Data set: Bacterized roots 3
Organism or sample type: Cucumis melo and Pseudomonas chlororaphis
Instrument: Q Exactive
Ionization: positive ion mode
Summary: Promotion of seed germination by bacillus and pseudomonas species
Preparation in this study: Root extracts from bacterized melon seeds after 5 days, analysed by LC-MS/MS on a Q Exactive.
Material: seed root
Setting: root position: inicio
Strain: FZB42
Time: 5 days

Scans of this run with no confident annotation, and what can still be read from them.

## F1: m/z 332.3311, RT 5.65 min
major, >25%:
91.0542 [C7H7+], 332.3311 [precursor]
minor, <25%:
240.2686 [C16H34N+ (C7H8 lost)]
Annotation?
[M]+ of C23H42N: Benzyl-dimethyl-tetradecylammonium, CCCCCCCCCCCCCC[N+](C)(C)Cc1ccccc1, or an isomer much like it. Likely class: Benzene and substituted derivatives.
Chance of each structure for C23H42N [M]+: 0.97 Benzyl-dimethyl-tetradecylammonium, CCCCCCCCCCCCCC[N+](C)(C)Cc1ccccc1 | 0.03 none of these

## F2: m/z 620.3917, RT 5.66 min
major, >25%:
109.1012 [C8H13+], 491.3730 [C30H51O5+]
minor, <25%:
79.0544, 81.0701 [C6H9+], 83.0856, 93.0701, 95.0857 [C7H11+], 107.0856, 137.0959, 155.1068, 169.0264, 173.1176 [C9H17O3+], 299.2626
Best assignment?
Tentative composition C31H59NO9P+.
Chance of each structure for C31H55O9P [M+NH4]+: 0.13 CCCCCC=CCC=CCCCCCCCC(=O)OCC(COP(=O)(O)OC)OC(=O)CCCCCCCC=O (in silico) | 0.03 CCCCCC=CCC=CCCCCCCCC(=O)OC(COC(=O)CCCCCCCC=O)COP(=O)(O)OC (in silico) | 0.84 none of these

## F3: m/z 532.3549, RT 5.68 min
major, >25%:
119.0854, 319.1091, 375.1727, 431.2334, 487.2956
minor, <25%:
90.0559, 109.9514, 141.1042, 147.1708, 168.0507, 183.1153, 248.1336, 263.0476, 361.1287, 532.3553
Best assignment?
Mass differences fit C2H7N to 487.2956. Small ions: 119.0854 C9H11+. Candidate ion formulas, none certain: C31H51NO4P+, score 0.29.

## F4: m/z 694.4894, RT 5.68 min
major, >25%:
293.2113 [C18H29O3+]
minor, <25%:
81.0699 [C6H9+], 83.0854 [C6H11+], 95.0853 [C7H11+], 105.0697 [C8H9+], 109.1013 [C8H13+], 125.0960 [C8H13O+], 133.1012 [C10H13+], 179.1429 [C12H19O+], 195.1221 [C8H19O5+], 235.1295, 275.1989, 277.2144, 318.1833, 367.2479 [C21H35O5+], 406.1076
Annotation?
Likely formula C39H64O9 ([M+NH4]+, ion C39H68NO9+).

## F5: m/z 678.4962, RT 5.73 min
major, >25%:
135.1170 [C10H15+], 179.1433 [C12H19O+], 293.2111 [C18H29O3+], 643.4573
minor, <25%:
79.0545 [C6H7+], 81.0700 [C6H9+], 83.0857 [C6H11+], 91.0543, 93.0700 [C7H9+], 95.0856 [C7H11+], 99.0805 [C6H11O+], 105.0698 [C8H9+], 107.0860 [C8H11+], 109.1011, 117.0700 [C9H9+], 119.0856 [C9H11+], 121.1008, 125.0964, 133.1015 [C10H13+], 145.1013, 147.1162, 149.1331 [C11H17+], 151.1118 [C10H15O+], 159.1177, 161.1326 [C12H17+], 163.1113 [C11H15O+], 177.1278, 250.2708, 275.2002 [C18H27O2+], 277.2158 [C18H29O2+], 317.9557, 351.2524, 354.1745, 367.2477 [C21H35O5+], 549.4882, 604.0900
Which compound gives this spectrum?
Tentative composition C37H69NNaO8+. This ion alone may not settle the call.

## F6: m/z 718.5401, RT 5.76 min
major, >25%:
575.5032 [C37H67O4+]
minor, <25%:
79.0544 [C6H7+], 81.0702 [C6H9+], 83.0857 [C6H11+], 85.1013 [C6H13+], 91.0542, 93.0699, 95.0240, 95.0857 [C7H11+], 97.1011, 109.1010 [C8H13+], 119.0859, 121.1017, 123.1170 [C9H15+], 133.1014, 169.0266 [C4H10O5P+], 179.9247, 184.0735 [C5H15NO4P+], 184.1343, 239.2376, 255.3201, 313.2738 [C19H37O3+], 337.2734 [C21H37O3+], 447.3429, 577.5126, 591.4048, 595.2304
What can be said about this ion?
Tentatively 1-palmitoyl-2-linoleoyl-glycero-3-phosphoethanol, CCCCCC=CCC=CCCCCCCCC(=O)OC(COC(=O)CCCCCCCCCCCCCCC)COP(=O)(O)OCC or a related isomer (C39H73O8P, [M+NH4]+). Likely class: Glycerophospholipids.
Chance of each structure for C39H73O8P [M+NH4]+: 0.64 1-palmitoyl-2-linoleoyl-glycero-3-phosphoethanol, CCCCCC=CCC=CCCCCCCCC(=O)OC(COC(=O)CCCCCCCCCCCCCCC)COP(=O)(O)OCC | 0.10 CCCCCC=CCC=CCCCCCCCC(=O)OCC(COP(=O)(O)OCC)OC(=O)CCCCCCCCCCCCCCC | 0.03 CCCCCCCC=CCCCCCCCC(=O)OCC(COP(=O)(O)OCC)OC(=O)CCCCCCCC=CCCCCCCC | 0.23 none of these

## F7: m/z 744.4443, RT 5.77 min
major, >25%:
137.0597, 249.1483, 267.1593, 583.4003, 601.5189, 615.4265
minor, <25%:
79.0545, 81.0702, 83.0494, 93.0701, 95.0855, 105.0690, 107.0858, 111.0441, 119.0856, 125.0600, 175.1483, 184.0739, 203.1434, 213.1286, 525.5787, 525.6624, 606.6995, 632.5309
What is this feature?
Small ions: 119.0856 C9H11+, 111.0441 C6H7O2+, 107.0858 C8H11+, 95.0855 C7H11+, 93.0701 C7H9+, 81.0702 C6H9+, 79.0545 C6H7+.

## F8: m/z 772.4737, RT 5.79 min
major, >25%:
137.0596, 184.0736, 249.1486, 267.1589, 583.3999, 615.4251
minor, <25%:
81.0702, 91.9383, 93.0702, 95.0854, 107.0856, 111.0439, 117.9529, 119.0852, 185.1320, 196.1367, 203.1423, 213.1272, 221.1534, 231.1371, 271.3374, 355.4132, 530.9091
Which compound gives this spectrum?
Small ions: 107.0856 C8H11+, 95.0854 C7H11+, 93.0702 C7H9+, 81.0702 C6H9+.

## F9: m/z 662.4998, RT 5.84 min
major, >25%:
79.0544 [C6H7+], 81.0700 [C6H9+], 91.0542 [C7H7+], 93.0699 [C7H9+], 95.0857 [C7H11+], 105.0699 [C8H9+], 107.0854 [C8H11+], 109.1013 [C8H13+], 119.0856 [C9H11+], 121.1011, 131.0854 [C10H11+], 133.1014 [C10H13+], 135.1169 [C10H15+], 145.1012 [C11H13+], 147.1170 [C11H15+], 149.1329 [C11H17+], 179.1431 [C12H19O+], 277.2164 [C18H29O2+], 335.2582 [C21H35O3+], 351.2541 [C21H35O4+], 529.3886 [C33H53O5+], 627.4633 [C39H63O6+ (H2O + NH3 lost)]
minor, <25%:
83.0856 [C6H11+], 99.0802 [C6H11O+], 123.1175 [C9H15+], 151.1119 [C10H15O+], 157.1013 [C12H13+], 159.1169 [C12H15+], 161.1327 [C12H17+], 173.1318 [C13H17+], 177.1285, 269.1737 [C15H25O4+], 275.2007 [C18H27O2+], 349.2368 [C21H33O4+], 515.3716 [C32H51O5+], 569.4207 [C36H57O5+ (C3H11NO2 lost)]
What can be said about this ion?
Tentative composition C39H68NO7+.

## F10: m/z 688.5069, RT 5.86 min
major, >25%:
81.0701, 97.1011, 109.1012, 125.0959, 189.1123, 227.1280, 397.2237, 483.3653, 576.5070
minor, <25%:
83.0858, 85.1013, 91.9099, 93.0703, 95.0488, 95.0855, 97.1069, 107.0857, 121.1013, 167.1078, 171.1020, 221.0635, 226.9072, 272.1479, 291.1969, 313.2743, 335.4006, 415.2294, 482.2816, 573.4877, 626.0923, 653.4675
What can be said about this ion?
Mass differences fit H2O + NH3 to 653.4675. Small ions: 171.1020 C9H15O3+, 109.1012 C8H13+, 107.0857 C8H11+, 97.1011 C7H13+, 95.0855 C7H11+, 93.0703 C7H9+, 85.1013 C6H13+, 83.0858 C6H11+, 81.0701 C6H9+.

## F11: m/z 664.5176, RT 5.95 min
major, >25%:
79.0544 [C6H7+], 81.0702 [C6H9+], 93.0700 [C7H9+], 95.0857 [C7H11+], 107.0856 [C8H11+], 121.1012, 133.1012 [C10H13+], 135.1168 [C10H15+], 275.2006 [C18H27O2+], 337.2744 [C21H37O3+], 531.4042 [C33H55O5+]
minor, <25%:
83.0857 [C6H11+], 91.0543 [C7H7+], 99.0804 [C6H11O+], 105.0700 [C8H9+], 109.1014 [C8H13+], 117.0706 [C9H9+], 119.0855 [C9H11+], 123.1170 [C9H15+], 131.0852 [C10H11+], 145.1011 [C11H13+], 147.1169 [C11H15+], 149.0964 [C10H13O+], 149.1324 [C11H17+], 159.1171 [C12H15+], 163.1482 [C12H19+], 179.1436 [C12H19O+], 255.1600 [C14H23O4+], 257.1906 [C18H25O+], 269.1754 [C15H25O4+], 293.2115 [C18H29O3+], 349.2365 [C21H33O4+], 491.3703, 517.3882 [C32H53O5+], 611.4702 [C39H63O5+ (2 H2O + NH3 lost)], 629.4748 [C39H65O6+ (H2O + NH3 lost)]
Identity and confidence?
Tentative composition C39H70NO7+.

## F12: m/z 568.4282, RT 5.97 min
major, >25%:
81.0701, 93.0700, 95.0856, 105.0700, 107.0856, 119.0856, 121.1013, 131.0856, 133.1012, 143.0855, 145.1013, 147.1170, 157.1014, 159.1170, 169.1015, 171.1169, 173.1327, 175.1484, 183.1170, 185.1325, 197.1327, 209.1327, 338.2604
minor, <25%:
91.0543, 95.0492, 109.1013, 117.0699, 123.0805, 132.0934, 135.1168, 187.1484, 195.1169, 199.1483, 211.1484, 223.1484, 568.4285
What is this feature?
Small ions: 173.1327 C13H17+, 171.1169 C13H15+, 169.1015 C13H13+, 159.1170 C12H15+, 157.1014 C12H13+, 147.1170 C11H15+, 145.1013 C11H13+, 143.0855 C11H11+, 135.1168 C10H15+, 133.1012 C10H13+, 131.0856 C10H11+, 123.0805 C8H11O+, 119.0856 C9H11+, 117.0699 C9H9+, 109.1013 C8H13+, 107.0856 C8H11+, 105.0700 C8H9+, 95.0856 C7H11+, 95.0492 C6H7O+, 93.0700 C7H9+, 91.0543 C7H7+, 81.0701 C6H9+. Commonly read as 91.0543 (benzyl or tropylium), though other structures fit. Candidate ion formulas, none certain: C36H59NO2P+, score 0.14.

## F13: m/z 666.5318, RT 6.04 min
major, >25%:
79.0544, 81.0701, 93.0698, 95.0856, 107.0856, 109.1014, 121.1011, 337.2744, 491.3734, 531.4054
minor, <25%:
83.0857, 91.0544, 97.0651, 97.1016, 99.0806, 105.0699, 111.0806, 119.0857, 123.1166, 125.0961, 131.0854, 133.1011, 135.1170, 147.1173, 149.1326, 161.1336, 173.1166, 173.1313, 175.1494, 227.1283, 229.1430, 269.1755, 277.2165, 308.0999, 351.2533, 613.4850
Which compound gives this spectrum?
Candidate ion formulas, none certain: C39H72NO7+, score 0.79. If C39H72NO7+: assigned ions: 613.4850 C39H65O5+, 491.3734 C30H51O5+, 351.2533 C21H35O4+, 337.2744 C21H37O3+, 277.2165 C18H29O2+, 269.1755 C15H25O4+, 229.1430 C12H21O4+, 227.1283 C12H19O4+, 173.1166 C9H17O3+, 149.1326 C11H17+, 147.1173 C11H15+, 135.1170 C10H15+, 133.1011 C10H13+, 131.0854 C10H11+, 125.0961 C8H13O+, 123.1166 C9H15+, 119.0857 C9H11+, 111.0806 C7H11O+, 109.1014 C8H13+, 107.0856 C8H11+, 105.0699 C8H9+, 99.0806 C6H11O+, 97.1016 C7H13+, 97.0651 C6H9O+, 95.0856 C7H11+, 93.0698 C7H9+, 91.0544 C7H7+, 83.0857 C6H11+, 81.0701 C6H9+, 79.0544 C6H7+.

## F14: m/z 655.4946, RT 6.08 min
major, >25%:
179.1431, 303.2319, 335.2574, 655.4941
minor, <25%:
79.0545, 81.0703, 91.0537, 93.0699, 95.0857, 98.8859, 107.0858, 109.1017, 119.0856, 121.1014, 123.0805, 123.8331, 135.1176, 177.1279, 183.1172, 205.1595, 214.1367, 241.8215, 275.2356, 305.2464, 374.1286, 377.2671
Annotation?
Candidate ion formulas, none certain: C41H67O6+, score 0.74. If right, neutral C41H66O6, [M+H]+. If C41H67O6+: fragments: 377.2671 C23H37O4+, 335.2574 C21H35O3+, 305.2464 C20H33O2+, 303.2319 C20H31O2+, 275.2356 C19H31O+, 205.1595 C14H21O+, 183.1172 C14H15+, 179.1431 C12H19O+, 177.1279 C12H17O+, 135.1176 C10H15+, 123.0805 C8H11O+, 119.0856 C9H11+, 109.1017 C8H13+, 107.0858 C8H11+, 95.0857 C7H11+, 93.0699 C7H9+, 91.0537 C7H7+, 81.0703 C6H9+, 79.0545 C6H7+.

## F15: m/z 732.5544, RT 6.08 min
major, >25%:
575.5038 [C37H67O4+], 603.5344 [C39H71O4+]
minor, <25%:
79.0546, 81.0701 [C6H9+], 83.0857 [C6H11+], 85.1013 [C6H13+], 91.9111, 93.0700 [C7H9+], 95.0856 [C7H11+], 97.1014 [C7H13+], 109.1012 [C8H13+], 113.0000, 121.1011, 123.1170 [C9H15+], 135.1170, 169.0259 [C4H10O5P+], 184.0732 [C5H15NO4P+], 263.2378 [C18H31O+], 313.2732 [C19H37O3+], 337.2740
Which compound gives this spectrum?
Likely formula C40H75O8P ([M+NH4]+, ion C40H79NO8P+). Likely class: Glycerophospholipids.
Chance of each structure for C40H75O8P [M+NH4]+: 0.30 CCCCCC=CCC=CCCCCCCCC(=O)OC(COC(=O)CCCCCCCCCCCCCCC)COP(=O)(O)OCCC | 0.15 CCCCCC=CCC=CCCCCCCCCCC(=O)OC(COC(=O)CCCCCCCCCCCCCCC)COP(=O)(O)OC | 0.12 CCCCCCCCC=CCCCCCCCC(=O)OCC(COP(=O)(O)OC)OC(=O)CCCCCCCC=CCCCCCCCC | 0.43 none of these

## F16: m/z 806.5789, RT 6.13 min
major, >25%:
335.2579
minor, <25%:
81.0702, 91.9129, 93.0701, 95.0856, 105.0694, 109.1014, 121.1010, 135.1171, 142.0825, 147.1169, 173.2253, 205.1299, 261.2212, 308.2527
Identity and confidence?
Small ions: 147.1169 C11H15+, 135.1171 C10H15+, 109.1014 C8H13+, 105.0694 C8H9+, 95.0856 C7H11+, 93.0701 C7H9+, 81.0702 C6H9+.
